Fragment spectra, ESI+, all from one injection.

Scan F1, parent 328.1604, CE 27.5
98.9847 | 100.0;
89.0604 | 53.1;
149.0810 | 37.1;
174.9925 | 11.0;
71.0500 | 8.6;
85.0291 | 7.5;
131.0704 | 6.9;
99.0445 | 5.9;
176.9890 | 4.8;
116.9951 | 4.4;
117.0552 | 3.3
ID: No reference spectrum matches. No formula scored well. Small ions: 131.0704 C6H11O3+, 99.0445 C5H7O2+, 89.0604 C4H9O2+, 85.0291 C4H5O2+. Possible markers: 89.0604 (polyethylene glycol unit).

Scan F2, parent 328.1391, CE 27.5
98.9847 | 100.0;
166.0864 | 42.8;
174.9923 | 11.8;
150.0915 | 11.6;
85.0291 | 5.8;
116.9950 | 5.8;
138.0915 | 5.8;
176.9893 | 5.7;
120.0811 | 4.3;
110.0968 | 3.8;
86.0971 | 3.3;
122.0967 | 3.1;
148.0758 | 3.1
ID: Ion formula probably C15H22NO7+. Much of the strong signal is not assigned to this ion.

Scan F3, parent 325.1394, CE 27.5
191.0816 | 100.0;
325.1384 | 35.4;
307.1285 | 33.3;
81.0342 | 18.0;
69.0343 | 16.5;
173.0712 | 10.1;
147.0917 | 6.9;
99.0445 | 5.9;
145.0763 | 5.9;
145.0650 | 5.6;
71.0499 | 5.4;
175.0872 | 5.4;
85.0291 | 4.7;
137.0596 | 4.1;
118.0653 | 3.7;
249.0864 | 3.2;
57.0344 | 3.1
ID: Likely Quinoxalinedione + 2Methyl +, Cc1cc2[nH]c(=O)c(=O)n(CC(O)C(O)C(O)CO)c2cc1C (C15H20N2O6, [M+H]+). Likely class: Diazanaphthalenes.
Assigned peaks: 69.0343 C4H5O+; 71.0499 C4H7O+; 81.0342 C5H5O+; 85.0291 C4H5O2+; 99.0445 C5H7O2+; 137.0596 C8H9O2+; 145.0650 C10H9O+; 145.0763 C9H9N2+; 147.0917 C9H11N2+; 173.0712 C10H9N2O+; 175.0872 C10H11N2O+; 191.0816 C10H11N2O2+ from *n1c(=O)c(=O)[nH]c2cc(C)c(C)cc21; 307.1285 C15H19N2O5+ loss of H2O; 325.1384 precursor
Candidates for C15H20N2O6 [M+H]+, with the chance of each: Quinoxalinedione + 2Methyl +, Cc1cc2[nH]c(=O)c(=O)n(CC(O)C(O)C(O)CO)c2cc1C (0.81); not listed (0.19)

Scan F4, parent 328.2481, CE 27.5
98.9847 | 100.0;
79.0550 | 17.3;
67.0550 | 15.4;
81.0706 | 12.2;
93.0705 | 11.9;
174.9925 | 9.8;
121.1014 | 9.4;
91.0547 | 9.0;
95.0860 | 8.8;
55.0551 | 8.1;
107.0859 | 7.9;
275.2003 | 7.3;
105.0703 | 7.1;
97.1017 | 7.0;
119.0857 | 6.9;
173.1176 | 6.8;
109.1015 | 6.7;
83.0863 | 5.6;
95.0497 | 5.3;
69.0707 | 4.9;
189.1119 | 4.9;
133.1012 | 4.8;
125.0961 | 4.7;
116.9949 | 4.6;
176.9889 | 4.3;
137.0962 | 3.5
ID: Ion C18H34NO4+, likely [M+NH4]+ of C18H30O4; structure open. Much of the strong signal is not assigned to this ion.

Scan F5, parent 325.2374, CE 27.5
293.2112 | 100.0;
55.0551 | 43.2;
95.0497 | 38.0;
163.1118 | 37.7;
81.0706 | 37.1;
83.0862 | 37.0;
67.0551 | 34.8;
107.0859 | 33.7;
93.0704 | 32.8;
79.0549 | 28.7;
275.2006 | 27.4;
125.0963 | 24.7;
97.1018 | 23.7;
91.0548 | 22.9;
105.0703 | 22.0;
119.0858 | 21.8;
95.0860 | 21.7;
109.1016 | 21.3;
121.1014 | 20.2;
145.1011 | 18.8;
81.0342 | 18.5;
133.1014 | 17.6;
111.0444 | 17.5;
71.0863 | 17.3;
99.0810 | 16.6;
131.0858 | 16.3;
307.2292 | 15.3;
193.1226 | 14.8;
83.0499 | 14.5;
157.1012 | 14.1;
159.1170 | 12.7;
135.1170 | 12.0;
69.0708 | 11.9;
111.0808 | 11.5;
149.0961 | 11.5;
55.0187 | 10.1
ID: Ion C19H33O4+, likely [M+H]+ of C19H32O4; structure open.
Assigned peaks: 55.0187 C3H3O+; 55.0551 C4H7+; 67.0551 C5H7+; 69.0708 C5H9+; 71.0863 C5H11+; 79.0549 C6H7+; 81.0342 C5H5O+; 81.0706 C6H9+; 83.0499 C5H7O+; 83.0862 C6H11+; 91.0548 C7H7+; 93.0704 C7H9+; 95.0497 C6H7O+; 95.0860 C7H11+; 97.1018 C7H13+; 99.0810 C6H11O+; 105.0703 C8H9+; 107.0859 C8H11+; 109.1016 C8H13+; 111.0444 C6H7O2+; 111.0808 C7H11O+; 119.0858 C9H11+; 121.1014 C9H13+; 125.0963 C8H13O+; 131.0858 C10H11+; 133.1014 C10H13+; 135.1170 C10H15+; 145.1011 C11H13+; 149.0961 C10H13O+; 157.1012 C12H13+; 159.1170 C12H15+; 163.1118 C11H15O+; 193.1226 C12H17O2+; 275.2006 C18H27O2+ loss of CH6O2; 293.2112 C18H29O3+ loss of CH4O

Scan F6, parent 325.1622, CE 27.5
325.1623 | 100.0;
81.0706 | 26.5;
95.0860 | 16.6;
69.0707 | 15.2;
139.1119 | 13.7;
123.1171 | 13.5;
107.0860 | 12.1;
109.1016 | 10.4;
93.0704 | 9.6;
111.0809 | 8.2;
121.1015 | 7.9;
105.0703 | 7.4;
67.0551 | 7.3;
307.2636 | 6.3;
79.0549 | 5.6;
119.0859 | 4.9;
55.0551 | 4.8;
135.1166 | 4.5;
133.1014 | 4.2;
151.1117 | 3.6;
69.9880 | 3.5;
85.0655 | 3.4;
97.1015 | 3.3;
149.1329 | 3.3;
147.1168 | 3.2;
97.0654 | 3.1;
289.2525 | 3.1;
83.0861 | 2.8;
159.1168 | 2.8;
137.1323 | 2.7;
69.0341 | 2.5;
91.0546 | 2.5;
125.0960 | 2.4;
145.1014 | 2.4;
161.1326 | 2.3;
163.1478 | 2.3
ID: Ion C15H26NaO6+, likely [M+Na]+ of C15H26O6; structure open.
Assigned peaks: 55.0551 C4H7+; 67.0551 C5H7+; 69.0341 C4H5O+; 69.0707 C5H9+; 79.0549 C6H7+; 81.0706 C6H9+; 83.0861 C6H11+; 85.0655 C5H9O+; 91.0546 C7H7+; 93.0704 C7H9+; 95.0860 C7H11+; 97.0654 C6H9O+; 97.1015 C7H13+; 105.0703 C8H9+; 107.0860 C8H11+; 109.1016 C8H13+; 111.0809 C7H11O+; 119.0859 C9H11+; 121.1015 C9H13+; 123.1171 C9H15+; 125.0960 C8H13O+; 133.1014 C10H13+; 135.1166 C10H15+; 137.1323 C10H17+; 139.1119 C9H15O+; 145.1014 C11H13+; 147.1168 C11H15+; 149.1329 C11H17+; 151.1117 C10H15O+; 159.1168 C12H15+; 161.1326 C12H17+; 163.1478 C12H19+; 325.1623 precursor

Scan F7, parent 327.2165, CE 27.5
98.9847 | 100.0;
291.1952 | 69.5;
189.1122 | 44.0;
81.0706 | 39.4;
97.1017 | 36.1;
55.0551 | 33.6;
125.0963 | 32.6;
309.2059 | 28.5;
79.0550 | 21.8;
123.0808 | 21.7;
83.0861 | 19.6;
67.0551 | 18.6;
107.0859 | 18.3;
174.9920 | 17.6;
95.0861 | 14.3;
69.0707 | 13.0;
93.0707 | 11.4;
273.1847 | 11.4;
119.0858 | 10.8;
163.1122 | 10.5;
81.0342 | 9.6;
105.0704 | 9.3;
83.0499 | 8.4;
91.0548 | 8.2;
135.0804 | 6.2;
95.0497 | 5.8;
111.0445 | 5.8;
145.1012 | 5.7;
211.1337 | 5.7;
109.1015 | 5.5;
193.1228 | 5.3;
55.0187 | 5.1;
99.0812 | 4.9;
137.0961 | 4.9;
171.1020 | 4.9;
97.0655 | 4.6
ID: Ion C18H31O5+, likely [M+H]+ of C18H30O5; structure open.
Assigned peaks: 55.0187 C3H3O+; 55.0551 C4H7+; 67.0551 C5H7+; 69.0707 C5H9+; 79.0550 C6H7+; 81.0342 C5H5O+; 81.0706 C6H9+; 83.0499 C5H7O+; 83.0861 C6H11+; 91.0548 C7H7+; 93.0707 C7H9+; 95.0497 C6H7O+; 95.0861 C7H11+; 97.0655 C6H9O+; 97.1017 C7H13+; 99.0812 C6H11O+; 105.0704 C8H9+; 107.0859 C8H11+; 109.1015 C8H13+; 111.0445 C6H7O2+; 119.0858 C9H11+; 123.0808 C8H11O+; 125.0963 C8H13O+; 135.0804 C9H11O+; 137.0961 C9H13O+; 145.1012 C11H13+; 163.1122 C11H15O+; 171.1020 C9H15O3+; 189.1122 C9H17O4+; 193.1228 C12H17O2+; 211.1337 C12H19O3+; 273.1847 C18H25O2+ loss of 3 H2O; 291.1952 C18H27O3+ loss of 2 H2O; 309.2059 C18H29O4+ loss of H2O

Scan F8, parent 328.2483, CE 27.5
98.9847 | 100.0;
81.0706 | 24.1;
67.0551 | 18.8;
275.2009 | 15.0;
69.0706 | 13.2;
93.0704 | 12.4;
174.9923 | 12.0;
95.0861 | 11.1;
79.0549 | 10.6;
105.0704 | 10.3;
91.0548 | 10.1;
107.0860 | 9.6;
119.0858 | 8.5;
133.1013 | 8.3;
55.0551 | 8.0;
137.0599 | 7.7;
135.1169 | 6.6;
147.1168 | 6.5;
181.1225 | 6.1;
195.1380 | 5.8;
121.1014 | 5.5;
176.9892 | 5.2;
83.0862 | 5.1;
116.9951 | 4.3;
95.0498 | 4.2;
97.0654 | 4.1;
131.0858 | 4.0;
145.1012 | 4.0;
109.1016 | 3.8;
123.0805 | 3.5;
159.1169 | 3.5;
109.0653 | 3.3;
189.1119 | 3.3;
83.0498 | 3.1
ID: Ion C18H34NO4+, likely [M+NH4]+ of C18H30O4; structure open.
Assigned peaks: 55.0551 C4H7+; 67.0551 C5H7+; 69.0706 C5H9+; 79.0549 C6H7+; 81.0706 C6H9+; 83.0862 C6H11+; 91.0548 C7H7+; 93.0704 C7H9+; 95.0498 C6H7O+; 95.0861 C7H11+; 97.0654 C6H9O+; 105.0704 C8H9+; 107.0860 C8H11+; 119.0858 C9H11+; 121.1014 C9H13+; 131.0858 C10H11+; 133.1013 C10H13+; 135.1169 C10H15+; 137.0599 C8H9O2+; 145.1012 C11H13+; 147.1168 C11H15+; 181.1225 C11H17O2+; 195.1380 C12H19O2+; 275.2009 C18H27O2+ loss of 2 H2O + NH3

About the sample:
Source given for the study: Causonis japonica
Acquired on: Q Exactive
Study: Reference metabolome of Causonis japonica, several tissues, redundant spectra removed
